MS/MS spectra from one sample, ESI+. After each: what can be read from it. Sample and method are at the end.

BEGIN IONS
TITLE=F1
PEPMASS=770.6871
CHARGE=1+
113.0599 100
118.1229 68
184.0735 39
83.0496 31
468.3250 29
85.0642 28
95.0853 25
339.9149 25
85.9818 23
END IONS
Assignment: Fragments with one fitting formula: 118.1229 C6H16NO+, 113.0599 C6H9O2+, 95.0853 C7H11+. The spectrum may be mixed. It comes off at 1098 s. Collision energy 30.

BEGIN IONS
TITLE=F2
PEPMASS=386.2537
88.1120 100 C5H14N+
102.1277 44 C6H16N+
88.1059 28
97.0647 25 C6H9O+
END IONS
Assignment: Best ion formula, uncertain: C20H36NO6+. The spectrum may be mixed. It comes off at 1099 s. Collision energy 30.

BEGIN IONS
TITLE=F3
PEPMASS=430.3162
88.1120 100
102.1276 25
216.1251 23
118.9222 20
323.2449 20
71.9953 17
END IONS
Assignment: Fragments with one fitting formula: 102.1276 C6H16N+, 88.1120 C5H14N+. Formula candidates: C23H44NO6+ (score 0.12, explains 59%). The spectrum may be mixed. It comes off at 1099 s. Collision energy 30.

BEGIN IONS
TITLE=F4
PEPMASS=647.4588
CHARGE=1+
647.4587 100 C42H64O3P+ (precursor)
441.2918 11
347.1771 6 C20H28O3P+
71.9408 5
591.3958 4 C38H56O3P+ (C4H8 lost)
147.1167 2 C11H15+
385.2295 2
291.1144 2 C16H20O3P+
189.1637 1 C14H21+
403.2392 1 C24H36O3P+
442.2968 1
479.2690 1 C30H40O3P+ (C12H24 lost)
329.1663 1
END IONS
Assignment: Tentatively Irgafos 168, CC(C)(C)c1ccc(OP(Oc2ccc(C(C)(C)C)cc2C(C)(C)C)Oc2ccc(C(C)(C)C)cc2C(C)(C)C)c(C(C)(C)C)c1 (C42H63O3P, [M+H]+). Class: Benzene and substituted derivatives. It comes off at 1099 s. Collision energy 30.
Ranked candidates for C42H63O3P [M+H]+: Irgafos 168, CC(C)(C)c1ccc(OP(Oc2ccc(C(C)(C)C)cc2C(C)(C)C)Oc2ccc(C(C)(C)C)cc2C(C)(C)C)c(C(C)(C)C)c1 60%; tris(3,5-ditert-butylphenyl) phosphite, CC(C)(C)c1cc(OP(Oc2cc(C(C)(C)C)cc(C(C)(C)C)c2)Oc2cc(C(C)(C)C)cc(C(C)(C)C)c2)cc(C(C)(C)C)c1 4%; something else 36%

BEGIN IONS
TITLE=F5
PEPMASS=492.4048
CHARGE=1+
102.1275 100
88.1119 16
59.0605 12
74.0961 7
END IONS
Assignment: Best ion formula, uncertain: C30H54NO4+. It comes off at 1099 s. Collision energy 30.

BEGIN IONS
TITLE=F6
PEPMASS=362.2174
88.1118 100
99.0435 75 C5H7O2+
82.8713 52
129.9436 50
END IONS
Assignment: Best ion formula, uncertain: C17H32NO7+. This scan alone may not settle the call. It comes off at 1099 s. Collision energy 30.

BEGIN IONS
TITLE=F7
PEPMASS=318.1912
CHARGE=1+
97.0639 100 C6H9O+
157.0865 86 C8H13O3+ (C7H15NO3 lost)
161.9456 85
89.0785 76
END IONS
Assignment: The ion is C15H28NO6+. This scan alone may not settle the call. It comes off at 1099 s. Collision energy 30.

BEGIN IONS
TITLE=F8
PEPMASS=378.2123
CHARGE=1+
60.0807 100
97.0652 77 C6H9O+
99.0439 77 C5H7O2+
224.9960 70
END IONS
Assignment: The ion is C17H32NO8+. This scan alone may not settle the call. It comes off at 1100 s. Collision energy 30.

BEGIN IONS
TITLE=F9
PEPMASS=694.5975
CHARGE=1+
395.3157 100 C24H43O4+
575.4994 63
423.3458 50 C26H47O4+
603.5314 38
88.1119 38
97.1013 36 C7H13+
409.3275 36
102.1277 35
397.3301 35 C24H45O4+
168.1677 31
END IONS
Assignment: Best ion formula, uncertain: C42H80NO6+. It comes off at 1100 s. Collision energy 30.

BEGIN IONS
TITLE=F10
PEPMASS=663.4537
495.2664 100 C30H40O4P+ (C12H24 lost)
551.3283 63 C34H48O4P+ (C8H16 lost)
439.2044 24
607.3936 18
250.2540 12
496.2758 6
663.4623 6
233.9892 4
285.9915 4
552.3219 3
END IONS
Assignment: Likely Tris(2,4-di-tert-butylphenyl)phosphate, CC(C)(C)c1ccc(OP(=O)(Oc2ccc(C(C)(C)C)cc2C(C)(C)C)Oc2ccc(C(C)(C)C)cc2C(C)(C)C)c(C(C)(C)C)c1 (C42H63O4P, [M+H]+). It comes off at 1100 s. Collision energy 30.
Ranked candidates for C42H63O4P [M+H]+: Tris(2,4-di-tert-butylphenyl)phosphate, CC(C)(C)c1ccc(OP(=O)(Oc2ccc(C(C)(C)C)cc2C(C)(C)C)Oc2ccc(C(C)(C)C)cc2C(C)(C)C)c(C(C)(C)C)c1 80%; something else 20%

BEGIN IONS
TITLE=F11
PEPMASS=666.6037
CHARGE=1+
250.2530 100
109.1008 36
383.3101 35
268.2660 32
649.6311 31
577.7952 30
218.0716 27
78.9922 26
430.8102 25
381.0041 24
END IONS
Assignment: The ion is C41H80NO5+. This scan alone may not settle the call. It comes off at 1100 s. Collision energy 30.

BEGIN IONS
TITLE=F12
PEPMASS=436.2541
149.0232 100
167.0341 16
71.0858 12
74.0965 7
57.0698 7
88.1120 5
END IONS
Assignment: Fragments with one fitting formula: 88.1120 C5H14N+, 74.0965 C4H12N+, 71.0858 C5H11+, 57.0698 C4H9+. The spectrum may be mixed. It comes off at 1100 s. Collision energy 30.

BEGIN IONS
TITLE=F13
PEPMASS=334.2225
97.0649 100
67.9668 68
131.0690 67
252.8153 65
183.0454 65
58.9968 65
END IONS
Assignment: Best ion formula, uncertain: C16H32NO6+. This scan alone may not settle the call. The spectrum may be mixed. It comes off at 1100 s. Collision energy 30.

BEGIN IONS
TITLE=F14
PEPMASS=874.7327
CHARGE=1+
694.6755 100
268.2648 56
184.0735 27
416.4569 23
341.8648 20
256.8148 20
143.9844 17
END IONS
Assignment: The ion is C50H100NO10+. This scan alone may not settle the call. It comes off at 1100 s. Collision energy 30.

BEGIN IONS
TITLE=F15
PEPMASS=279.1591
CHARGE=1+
149.0231 100 C8H5O3+ (C8H18O lost)
263.1747 6
126.0350 5
END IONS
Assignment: Best ion formula, uncertain: C16H23O4+. Class: Benzene and substituted derivatives. It comes off at 1101 s. Collision energy 30.
Ranked candidates for C16H22O4 [M+H]+: Dibutyl phthalate, CCCCOC(=O)c1ccccc1C(=O)OCCCC 26%; Diisobutyl phthalate, CC(C)COC(=O)c1ccccc1C(=O)OCC(C)C 4%; something else 70%

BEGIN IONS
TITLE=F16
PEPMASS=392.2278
149.0231 100 C8H5O3+
150.0266 46
71.0854 17 C5H11+
88.1117 13 C5H14N+
167.0342 11 C8H7O4+
57.0698 9 C4H9+
168.0376 5
58.0732 4
END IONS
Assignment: Best ion formula, uncertain: C18H34NO8+. This ion alone may not settle the call. The spectrum may be mixed. It comes off at 1101 s. Collision energy 30.

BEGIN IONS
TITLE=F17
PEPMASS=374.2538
88.1121 100 C5H14N+
59.0604 33
74.0966 26 C4H12N+
102.1282 26 C6H16N+
87.0445 25 C4H7O2+
307.7718 21
END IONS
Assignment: Best ion formula, uncertain: C19H36NO6+. This scan alone may not settle the call. The spectrum may be mixed. It comes off at 1101 s. Collision energy 30.

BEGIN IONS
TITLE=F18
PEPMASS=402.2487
88.1121 100 C5H14N+
102.1274 48 C6H16N+
56.9632 22
58.0440 22
END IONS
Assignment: Best ion formula, uncertain: C20H36NO7+. This ion alone may not settle the call. The spectrum may be mixed. It comes off at 1102 s. Collision energy 30.

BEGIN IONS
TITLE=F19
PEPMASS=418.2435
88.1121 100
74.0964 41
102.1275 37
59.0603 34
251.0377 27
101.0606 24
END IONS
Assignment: Fragments with one fitting formula: 102.1275 C6H16N+, 88.1121 C5H14N+, 74.0964 C4H12N+, 59.0603 C2H7N2+. The spectrum may be mixed. It comes off at 1102 s. Collision energy 30.

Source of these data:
Instrument: Thermo Orbitrap ID-X Tribrid
Run type: pooled QC
Method: positive mode lipidomics, C18
Sample metadata: material: Worms; chromatography: Reversed phase; Thermo Accucore Vanquish C18+ UHPLC (100 x 2.1mm, 1.5um)
Data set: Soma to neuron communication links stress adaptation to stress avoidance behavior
